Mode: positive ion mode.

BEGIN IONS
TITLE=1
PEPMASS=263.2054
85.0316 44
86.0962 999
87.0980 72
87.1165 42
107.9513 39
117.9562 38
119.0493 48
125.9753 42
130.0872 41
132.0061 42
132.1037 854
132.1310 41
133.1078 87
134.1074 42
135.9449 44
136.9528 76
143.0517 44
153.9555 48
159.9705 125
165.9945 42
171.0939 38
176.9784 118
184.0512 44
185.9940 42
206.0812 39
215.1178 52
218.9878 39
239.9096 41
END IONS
Possibly a dimer of the ion at 132.1037. Small ions: 86.0962 C5H12N+. Often a marker: 86.0962 (leucine or isoleucine immonium); isomers are possible. Observed at 2.2 min.

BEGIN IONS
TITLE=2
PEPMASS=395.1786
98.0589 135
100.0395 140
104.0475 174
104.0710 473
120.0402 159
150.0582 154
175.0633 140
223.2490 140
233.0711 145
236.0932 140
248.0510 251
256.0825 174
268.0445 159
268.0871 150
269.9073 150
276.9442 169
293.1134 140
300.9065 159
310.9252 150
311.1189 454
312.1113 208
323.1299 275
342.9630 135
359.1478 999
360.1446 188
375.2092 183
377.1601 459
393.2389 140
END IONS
Small ions: 104.0710 C4H10NO2+. Observed at 2.3 min.

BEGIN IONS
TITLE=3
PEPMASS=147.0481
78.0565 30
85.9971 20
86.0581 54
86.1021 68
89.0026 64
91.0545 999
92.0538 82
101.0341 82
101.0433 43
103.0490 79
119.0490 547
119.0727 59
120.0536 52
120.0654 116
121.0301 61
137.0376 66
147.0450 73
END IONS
Small ions: 103.0490 C3H7N2O2+. Observed at 2.4 min.

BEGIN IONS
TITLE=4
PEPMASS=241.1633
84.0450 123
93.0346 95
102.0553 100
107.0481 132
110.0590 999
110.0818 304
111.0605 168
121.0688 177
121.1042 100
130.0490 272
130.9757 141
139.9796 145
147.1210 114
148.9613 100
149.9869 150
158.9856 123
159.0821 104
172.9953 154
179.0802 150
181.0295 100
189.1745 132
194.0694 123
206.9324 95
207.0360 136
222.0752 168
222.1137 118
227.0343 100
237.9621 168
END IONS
Small ions: 102.0553 C4H8NO2+. Observed at 2.8 min.

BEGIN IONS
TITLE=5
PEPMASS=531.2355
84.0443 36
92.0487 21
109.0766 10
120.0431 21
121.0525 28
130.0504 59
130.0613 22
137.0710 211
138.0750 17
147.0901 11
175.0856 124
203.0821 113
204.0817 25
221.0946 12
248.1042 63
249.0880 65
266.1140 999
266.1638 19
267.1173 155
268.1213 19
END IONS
Ranked ion formulas (unconfirmed): C32H32N2NaO4+, score 0.20. Observed at 3.2 min.

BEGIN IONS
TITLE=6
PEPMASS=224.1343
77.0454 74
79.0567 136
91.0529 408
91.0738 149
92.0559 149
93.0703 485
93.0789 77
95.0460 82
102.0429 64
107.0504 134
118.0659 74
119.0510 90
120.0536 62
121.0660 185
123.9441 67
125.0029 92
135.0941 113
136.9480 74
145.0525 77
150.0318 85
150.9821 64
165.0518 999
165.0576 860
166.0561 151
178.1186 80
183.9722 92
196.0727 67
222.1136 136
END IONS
Neutral losses: C3H9N to 165.0576. Small ions: 91.0738 C4H11O2+. Observed at 3.6 min.

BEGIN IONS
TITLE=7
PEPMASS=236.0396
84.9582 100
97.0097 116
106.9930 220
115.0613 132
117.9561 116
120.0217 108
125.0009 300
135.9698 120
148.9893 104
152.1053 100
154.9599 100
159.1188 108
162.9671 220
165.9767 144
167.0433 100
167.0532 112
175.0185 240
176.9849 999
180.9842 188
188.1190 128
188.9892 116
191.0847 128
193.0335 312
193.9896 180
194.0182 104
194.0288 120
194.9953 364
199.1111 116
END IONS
Neutral losses: C2H2O to 194.0288, C3H6 to 193.9896, HNCO to 193.0335. Observed at 3.7 min.

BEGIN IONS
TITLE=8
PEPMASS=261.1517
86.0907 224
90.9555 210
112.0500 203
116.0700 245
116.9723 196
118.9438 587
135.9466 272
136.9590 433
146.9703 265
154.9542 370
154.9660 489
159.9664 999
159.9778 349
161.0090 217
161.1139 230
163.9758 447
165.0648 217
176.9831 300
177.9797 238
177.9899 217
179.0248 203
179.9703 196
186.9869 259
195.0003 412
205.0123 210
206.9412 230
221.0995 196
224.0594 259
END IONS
Unknown. Observed at 3.9 min.

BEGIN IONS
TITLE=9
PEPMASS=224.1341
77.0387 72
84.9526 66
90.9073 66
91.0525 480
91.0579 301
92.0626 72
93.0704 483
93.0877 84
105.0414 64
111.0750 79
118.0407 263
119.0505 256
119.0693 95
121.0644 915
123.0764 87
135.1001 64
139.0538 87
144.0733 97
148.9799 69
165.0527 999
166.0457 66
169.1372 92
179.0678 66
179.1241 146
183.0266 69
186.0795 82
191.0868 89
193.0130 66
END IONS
Not annotated. Observed at 4.1 min.

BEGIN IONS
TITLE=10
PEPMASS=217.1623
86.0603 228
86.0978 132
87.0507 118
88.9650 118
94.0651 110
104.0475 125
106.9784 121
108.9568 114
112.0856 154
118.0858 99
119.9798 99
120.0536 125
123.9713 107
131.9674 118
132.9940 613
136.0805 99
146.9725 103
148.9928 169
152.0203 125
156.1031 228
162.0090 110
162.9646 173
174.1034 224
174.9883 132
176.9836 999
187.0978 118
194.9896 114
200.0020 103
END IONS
Not annotated. Observed at 4.7 min.

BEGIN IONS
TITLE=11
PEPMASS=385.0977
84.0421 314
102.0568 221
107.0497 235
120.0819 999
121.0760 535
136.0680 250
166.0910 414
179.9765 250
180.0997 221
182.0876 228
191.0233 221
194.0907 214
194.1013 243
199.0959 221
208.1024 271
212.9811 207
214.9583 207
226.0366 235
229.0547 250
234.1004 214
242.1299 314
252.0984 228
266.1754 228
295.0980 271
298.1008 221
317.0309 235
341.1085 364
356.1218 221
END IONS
Neutral losses: C5H8 to 317.0309. Small ions: 102.0568 C4H8NO2+. Observed at 4.9 min.

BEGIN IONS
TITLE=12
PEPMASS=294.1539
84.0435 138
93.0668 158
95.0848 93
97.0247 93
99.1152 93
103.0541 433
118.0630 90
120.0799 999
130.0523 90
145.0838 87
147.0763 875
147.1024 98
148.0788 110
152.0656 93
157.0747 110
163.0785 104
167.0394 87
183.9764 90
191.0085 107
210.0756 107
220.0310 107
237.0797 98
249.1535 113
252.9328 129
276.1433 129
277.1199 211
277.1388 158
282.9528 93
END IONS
Neutral losses: H2O to 276.1433. Small ions: 99.1152 C7H15+. Ranked ion formulas (unconfirmed): C11H24N3O4S+, score 0.18. Observed at 5.0 min.

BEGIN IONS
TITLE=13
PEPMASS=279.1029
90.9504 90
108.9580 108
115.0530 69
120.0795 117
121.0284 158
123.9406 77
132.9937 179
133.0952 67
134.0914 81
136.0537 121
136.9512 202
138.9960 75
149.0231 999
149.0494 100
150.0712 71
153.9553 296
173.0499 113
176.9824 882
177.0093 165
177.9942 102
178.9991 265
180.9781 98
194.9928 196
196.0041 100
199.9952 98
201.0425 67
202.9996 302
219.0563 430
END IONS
Not annotated. Observed at 5.0 min.

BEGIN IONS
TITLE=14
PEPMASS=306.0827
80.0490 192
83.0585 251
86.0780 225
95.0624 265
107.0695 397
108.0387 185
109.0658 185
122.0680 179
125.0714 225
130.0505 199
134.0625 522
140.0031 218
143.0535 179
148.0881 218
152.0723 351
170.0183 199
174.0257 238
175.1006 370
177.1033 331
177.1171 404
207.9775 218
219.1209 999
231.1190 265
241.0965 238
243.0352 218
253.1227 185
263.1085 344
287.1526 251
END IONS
Neutral losses: C6H8O6 to 130.0505. Small ions: 107.0695 C4H11O3+. Observed at 5.1 min.

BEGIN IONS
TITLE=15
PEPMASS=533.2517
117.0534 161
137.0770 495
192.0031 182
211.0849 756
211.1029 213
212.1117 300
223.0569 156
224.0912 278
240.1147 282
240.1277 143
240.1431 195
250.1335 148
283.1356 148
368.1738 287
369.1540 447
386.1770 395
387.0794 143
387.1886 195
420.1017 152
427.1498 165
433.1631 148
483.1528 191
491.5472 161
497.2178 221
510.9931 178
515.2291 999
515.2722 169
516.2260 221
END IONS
Neutral losses: C6H10O4 to 387.1886. Small ions: 117.0534 C5H9O3+. Observed at 5.2 min.

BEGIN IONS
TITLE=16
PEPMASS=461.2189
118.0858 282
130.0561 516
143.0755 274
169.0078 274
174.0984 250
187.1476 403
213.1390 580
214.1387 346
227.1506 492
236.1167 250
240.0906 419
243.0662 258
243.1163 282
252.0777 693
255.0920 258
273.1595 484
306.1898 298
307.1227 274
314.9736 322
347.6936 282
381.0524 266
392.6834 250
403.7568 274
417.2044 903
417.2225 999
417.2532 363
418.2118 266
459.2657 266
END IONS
Neutral losses: HNCO to 418.2118, CO2 to 417.2225. Small ions: 118.0858 C5H12NO2+. Observed at 5.3 min.

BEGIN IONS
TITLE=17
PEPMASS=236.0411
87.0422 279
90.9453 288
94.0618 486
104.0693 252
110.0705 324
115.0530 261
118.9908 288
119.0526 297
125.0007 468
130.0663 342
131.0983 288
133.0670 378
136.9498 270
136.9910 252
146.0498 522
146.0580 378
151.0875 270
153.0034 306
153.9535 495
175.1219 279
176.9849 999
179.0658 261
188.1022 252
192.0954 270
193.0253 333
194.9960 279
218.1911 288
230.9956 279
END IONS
Small ions: 104.0693 C4H10NO2+. Observed at 5.3 min.

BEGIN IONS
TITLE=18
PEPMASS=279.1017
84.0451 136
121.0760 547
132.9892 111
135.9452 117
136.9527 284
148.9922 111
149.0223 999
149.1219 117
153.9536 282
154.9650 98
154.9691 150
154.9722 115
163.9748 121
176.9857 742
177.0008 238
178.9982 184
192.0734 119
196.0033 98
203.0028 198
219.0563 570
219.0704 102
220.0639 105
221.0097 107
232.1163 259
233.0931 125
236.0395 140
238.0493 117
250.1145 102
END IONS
Neutral losses: CH2O2 to 233.0931. Small ions: 84.0451 C4H6NO+. Ranked ion formulas (unconfirmed): C10H19N2O5S+, score 0.17. Observed at 5.5 min.

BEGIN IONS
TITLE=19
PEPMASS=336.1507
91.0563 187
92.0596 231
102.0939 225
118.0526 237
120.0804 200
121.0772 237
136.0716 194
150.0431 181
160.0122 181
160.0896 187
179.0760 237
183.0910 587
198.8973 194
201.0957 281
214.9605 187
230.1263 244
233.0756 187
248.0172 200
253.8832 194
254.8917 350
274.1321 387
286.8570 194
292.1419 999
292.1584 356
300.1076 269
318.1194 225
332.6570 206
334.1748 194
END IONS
Neutral losses: CO2 to 292.1584. Observed at 5.7 min.
